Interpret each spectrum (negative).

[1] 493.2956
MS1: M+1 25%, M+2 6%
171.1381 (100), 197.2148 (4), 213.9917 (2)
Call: [M-H]- of C24H47O8P; probably CCCCCCCCCC(=O)OCC(COP(=O)(O)OC)OC(=O)CCCCCCCCC or a near isomer. RT = 2.2 min Collision energy 20.
Peaks: 171.1381 = C10H19O2-

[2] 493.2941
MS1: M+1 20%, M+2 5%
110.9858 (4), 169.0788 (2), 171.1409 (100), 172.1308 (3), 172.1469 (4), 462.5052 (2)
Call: Best ion formula, uncertain: C24H46O8P-. This scan alone may not settle the call. Some main peaks are unassigned, so the spectrum may be mixed. RT = 2.2 min Collision energy 20.

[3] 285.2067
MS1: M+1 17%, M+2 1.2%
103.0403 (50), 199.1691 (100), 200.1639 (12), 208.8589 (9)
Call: Best ion formula, uncertain: C16H29O4-. RT = 2.1 min Collision energy 20.
Peaks: 103.0403 = C4H7O3- | 199.1691 = C12H23O2- (C4H6O2 lost)

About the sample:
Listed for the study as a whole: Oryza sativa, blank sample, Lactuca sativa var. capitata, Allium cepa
Mass spectrometer: Waters Xevo G2 Q-Tof
Sample: cultivar: Summer ruge; organism: Lactuca sativa var. crispa; growth med: soil (promix and vermiculite); tissue: leaf, stem
Title: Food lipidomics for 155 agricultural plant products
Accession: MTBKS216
